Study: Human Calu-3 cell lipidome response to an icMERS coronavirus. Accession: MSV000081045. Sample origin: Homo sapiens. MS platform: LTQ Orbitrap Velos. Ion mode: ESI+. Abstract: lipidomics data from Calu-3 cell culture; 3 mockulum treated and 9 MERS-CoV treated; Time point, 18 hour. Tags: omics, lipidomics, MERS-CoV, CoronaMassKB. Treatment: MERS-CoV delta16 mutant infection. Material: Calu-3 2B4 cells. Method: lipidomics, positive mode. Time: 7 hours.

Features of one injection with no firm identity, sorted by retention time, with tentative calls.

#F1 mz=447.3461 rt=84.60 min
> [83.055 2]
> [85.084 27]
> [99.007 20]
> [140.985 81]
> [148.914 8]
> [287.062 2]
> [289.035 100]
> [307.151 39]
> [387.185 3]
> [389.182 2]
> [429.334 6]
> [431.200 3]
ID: Tentative composition C28H47O4+. This scan alone may not settle the call. Much of the strong signal is not assigned to this ion.

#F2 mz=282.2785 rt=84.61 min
> [95.085 8] = C7H11+
> [97.101 12] = C7H13+
> [109.101 7] = C8H13+
> [111.117 9] = C8H15+
> [114.091 9] = C6H12NO+
> [121.101 7] = C9H13+
> [128.107 8] = C7H14NO+
> [135.117 10] = C10H15+
> [142.123 6] = C8H16NO+
> [149.133 10] = C11H17+
> [163.148 7]
> [247.242 35] = C18H31+ (H2O + NH3 lost)
> [265.253 32] = C18H33O+ (NH3 lost)
> [282.279 100] = precursor
ID: A weak lead: FA 18:1 amide, C18H35NO, [M+H]+.

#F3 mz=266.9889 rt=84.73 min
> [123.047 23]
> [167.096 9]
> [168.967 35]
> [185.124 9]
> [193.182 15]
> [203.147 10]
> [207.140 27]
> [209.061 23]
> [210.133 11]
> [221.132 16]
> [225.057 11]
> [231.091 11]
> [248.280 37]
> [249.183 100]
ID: Reads as inorganic or metal-containing ion. This scan alone may not settle the call.

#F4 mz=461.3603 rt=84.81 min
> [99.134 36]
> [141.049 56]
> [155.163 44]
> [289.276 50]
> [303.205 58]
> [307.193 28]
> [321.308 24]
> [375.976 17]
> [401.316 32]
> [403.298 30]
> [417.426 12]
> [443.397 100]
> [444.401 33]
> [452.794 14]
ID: Tentative composition C29H49O4+. This scan alone may not settle the call. Much of the strong signal is not assigned to this ion.

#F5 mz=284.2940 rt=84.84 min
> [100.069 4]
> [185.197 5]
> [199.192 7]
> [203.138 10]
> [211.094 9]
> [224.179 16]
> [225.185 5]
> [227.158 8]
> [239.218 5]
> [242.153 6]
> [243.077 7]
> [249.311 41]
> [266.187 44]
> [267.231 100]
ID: Tentative composition C18H38NO+. Much of the strong signal is not assigned to this ion.

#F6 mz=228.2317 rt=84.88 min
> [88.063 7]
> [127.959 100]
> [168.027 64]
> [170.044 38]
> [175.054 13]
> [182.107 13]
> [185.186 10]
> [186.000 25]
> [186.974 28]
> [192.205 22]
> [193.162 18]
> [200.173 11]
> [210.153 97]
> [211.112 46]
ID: Tentative composition C14H30NO+. Much of the strong signal is not assigned to this ion.

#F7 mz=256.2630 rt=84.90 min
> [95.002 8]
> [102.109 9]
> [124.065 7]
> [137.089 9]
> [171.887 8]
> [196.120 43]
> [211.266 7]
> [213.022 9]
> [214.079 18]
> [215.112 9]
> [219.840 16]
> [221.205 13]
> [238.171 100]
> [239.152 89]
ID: Tentative composition C16H34NO+. This scan alone may not settle the call. Much of the strong signal is not assigned to this ion.

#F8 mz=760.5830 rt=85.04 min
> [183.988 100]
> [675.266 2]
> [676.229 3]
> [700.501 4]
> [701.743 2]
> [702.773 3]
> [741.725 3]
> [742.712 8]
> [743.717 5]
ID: Ion formula C42H83NO8P+; adduct and structure open. This scan alone may not settle the call.

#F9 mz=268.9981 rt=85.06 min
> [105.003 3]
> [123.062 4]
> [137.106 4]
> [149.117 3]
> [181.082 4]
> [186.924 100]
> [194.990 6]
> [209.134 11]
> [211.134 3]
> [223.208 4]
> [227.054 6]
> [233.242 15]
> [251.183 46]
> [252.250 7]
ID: Reads as salt cluster ion (C6H9O6Na4+). This scan alone may not settle the call.

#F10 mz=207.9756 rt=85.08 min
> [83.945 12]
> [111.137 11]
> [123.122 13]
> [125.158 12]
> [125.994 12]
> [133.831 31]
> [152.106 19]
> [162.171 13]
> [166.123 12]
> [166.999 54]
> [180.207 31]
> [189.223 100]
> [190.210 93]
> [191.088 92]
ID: No formula scored well. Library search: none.

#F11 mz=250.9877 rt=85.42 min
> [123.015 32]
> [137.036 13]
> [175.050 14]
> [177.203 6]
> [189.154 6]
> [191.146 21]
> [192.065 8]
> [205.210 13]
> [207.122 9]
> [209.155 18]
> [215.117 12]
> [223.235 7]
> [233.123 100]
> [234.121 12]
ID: Reads as inorganic or metal-containing ion. This scan alone may not settle the call.

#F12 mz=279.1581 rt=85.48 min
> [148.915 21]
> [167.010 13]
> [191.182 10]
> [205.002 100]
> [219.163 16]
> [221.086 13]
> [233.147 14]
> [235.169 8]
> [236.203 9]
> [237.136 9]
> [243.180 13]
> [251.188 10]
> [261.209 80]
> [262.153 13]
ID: Ion formula C16H23O4+; adduct and structure open. This scan alone may not settle the call. Much of the strong signal is not assigned to this ion.

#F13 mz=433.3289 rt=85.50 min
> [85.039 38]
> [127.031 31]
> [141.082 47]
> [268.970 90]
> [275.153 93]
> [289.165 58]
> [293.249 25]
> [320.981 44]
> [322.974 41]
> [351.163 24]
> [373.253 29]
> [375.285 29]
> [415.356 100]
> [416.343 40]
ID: Tentative composition C27H45O4+. This scan alone may not settle the call. Much of the strong signal is not assigned to this ion.

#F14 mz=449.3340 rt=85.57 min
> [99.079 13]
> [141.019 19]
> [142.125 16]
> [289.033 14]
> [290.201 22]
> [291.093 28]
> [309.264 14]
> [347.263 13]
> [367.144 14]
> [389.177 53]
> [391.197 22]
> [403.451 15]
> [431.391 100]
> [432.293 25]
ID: Fragments with one fitting formula: 141.019 C6H5O4+. No formula scored well. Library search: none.

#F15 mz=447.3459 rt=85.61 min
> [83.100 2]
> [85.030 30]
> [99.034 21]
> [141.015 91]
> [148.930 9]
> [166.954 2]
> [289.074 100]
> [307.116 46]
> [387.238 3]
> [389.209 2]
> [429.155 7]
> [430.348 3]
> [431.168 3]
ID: Tentative composition C28H47O4+. This scan alone may not settle the call. Much of the strong signal is not assigned to this ion.

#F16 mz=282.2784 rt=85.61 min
> [95.085 8] = C7H11+
> [97.101 12] = C7H13+
> [109.101 7] = C8H13+
> [111.117 9] = C8H15+
> [114.091 10] = C6H12NO+
> [121.101 7] = C9H13+
> [128.107 8] = C7H14NO+
> [135.117 11] = C10H15+
> [142.123 7] = C8H16NO+
> [149.133 10] = C11H17+
> [163.148 7]
> [247.242 36] = C18H31+ (H2O + NH3 lost)
> [265.253 32] = C18H33O+ (NH3 lost)
> [282.279 100] = precursor
ID: A weak lead: FA 18:1 amide, C18H35NO, [M+H]+.

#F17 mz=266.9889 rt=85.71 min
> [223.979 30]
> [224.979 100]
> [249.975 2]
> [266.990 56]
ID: Reads as inorganic or metal-containing ion.

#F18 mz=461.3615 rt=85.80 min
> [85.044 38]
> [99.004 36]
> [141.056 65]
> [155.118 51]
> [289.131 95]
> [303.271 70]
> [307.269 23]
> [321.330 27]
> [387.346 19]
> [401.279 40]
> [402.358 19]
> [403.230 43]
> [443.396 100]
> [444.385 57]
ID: Tentative composition C29H49O4+. This scan alone may not settle the call. Much of the strong signal is not assigned to this ion.

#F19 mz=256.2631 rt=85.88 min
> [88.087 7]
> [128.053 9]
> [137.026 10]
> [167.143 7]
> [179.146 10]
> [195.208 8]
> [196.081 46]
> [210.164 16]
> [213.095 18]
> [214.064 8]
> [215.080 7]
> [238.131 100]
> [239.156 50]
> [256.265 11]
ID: Tentative composition C16H34NO+. This scan alone may not settle the call. Much of the strong signal is not assigned to this ion.

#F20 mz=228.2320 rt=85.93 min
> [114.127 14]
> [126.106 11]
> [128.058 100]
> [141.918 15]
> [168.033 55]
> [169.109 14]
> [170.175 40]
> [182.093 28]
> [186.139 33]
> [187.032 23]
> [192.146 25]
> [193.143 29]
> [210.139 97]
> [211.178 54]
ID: Tentative composition C14H30NO+. This scan alone may not settle the call. Much of the strong signal is not assigned to this ion.

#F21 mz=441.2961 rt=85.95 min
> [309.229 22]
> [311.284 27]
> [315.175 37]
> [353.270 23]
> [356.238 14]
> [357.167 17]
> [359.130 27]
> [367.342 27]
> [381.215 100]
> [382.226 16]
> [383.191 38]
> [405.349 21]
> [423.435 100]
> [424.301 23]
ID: Tentative composition C26H42NaO4+. This scan alone may not settle the call.

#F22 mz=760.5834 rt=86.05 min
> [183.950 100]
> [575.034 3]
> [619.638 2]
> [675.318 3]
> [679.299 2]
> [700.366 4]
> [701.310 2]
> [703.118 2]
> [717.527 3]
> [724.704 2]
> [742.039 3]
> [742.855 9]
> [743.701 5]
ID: Ion formula C42H83NO8P+; adduct and structure open. This scan alone may not settle the call. Much of the strong signal is not assigned to this ion.

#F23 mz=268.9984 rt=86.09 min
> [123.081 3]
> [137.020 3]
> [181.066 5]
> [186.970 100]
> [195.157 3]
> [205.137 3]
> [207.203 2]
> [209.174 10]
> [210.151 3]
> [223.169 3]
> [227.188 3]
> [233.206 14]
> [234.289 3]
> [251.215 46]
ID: Reads as salt cluster ion (C6H9O6Na4+). This scan alone may not settle the call.

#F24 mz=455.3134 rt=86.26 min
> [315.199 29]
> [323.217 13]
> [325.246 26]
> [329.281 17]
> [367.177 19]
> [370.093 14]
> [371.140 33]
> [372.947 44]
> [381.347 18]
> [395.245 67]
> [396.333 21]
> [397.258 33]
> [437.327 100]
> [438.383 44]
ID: Tentative composition C27H44NaO4+. This ion alone may not settle the call.

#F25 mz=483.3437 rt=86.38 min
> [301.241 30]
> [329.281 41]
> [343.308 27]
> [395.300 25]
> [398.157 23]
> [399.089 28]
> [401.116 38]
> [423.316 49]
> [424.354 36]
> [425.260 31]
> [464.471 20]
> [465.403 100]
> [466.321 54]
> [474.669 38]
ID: Tentative composition C29H48NaO4+. This ion alone may not settle the call.

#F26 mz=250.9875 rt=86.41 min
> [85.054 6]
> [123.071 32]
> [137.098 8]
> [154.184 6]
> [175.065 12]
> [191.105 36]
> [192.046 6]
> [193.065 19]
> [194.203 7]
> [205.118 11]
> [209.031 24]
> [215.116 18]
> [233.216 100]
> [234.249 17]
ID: Reads as inorganic or metal-containing ion. This scan alone may not settle the call.

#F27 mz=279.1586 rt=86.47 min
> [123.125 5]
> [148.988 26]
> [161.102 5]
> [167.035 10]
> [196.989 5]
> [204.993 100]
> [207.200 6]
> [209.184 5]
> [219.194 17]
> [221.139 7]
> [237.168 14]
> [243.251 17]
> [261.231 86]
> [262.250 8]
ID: Ion formula C16H23O4+; adduct and structure open. This scan alone may not settle the call. Much of the strong signal is not assigned to this ion.

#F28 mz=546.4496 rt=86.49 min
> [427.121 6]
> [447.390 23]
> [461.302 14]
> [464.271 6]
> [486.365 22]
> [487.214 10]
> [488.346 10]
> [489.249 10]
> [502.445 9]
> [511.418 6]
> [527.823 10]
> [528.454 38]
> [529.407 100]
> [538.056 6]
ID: Tentative composition C34H60NO4+. This scan alone may not settle the call.

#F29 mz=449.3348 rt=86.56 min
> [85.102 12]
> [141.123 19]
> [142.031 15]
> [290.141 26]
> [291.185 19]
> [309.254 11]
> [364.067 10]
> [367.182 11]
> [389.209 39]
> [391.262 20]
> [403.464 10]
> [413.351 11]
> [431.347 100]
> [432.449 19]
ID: Tentative composition C26H45N2O4+. This scan alone may not settle the call. Much of the strong signal is not assigned to this ion.
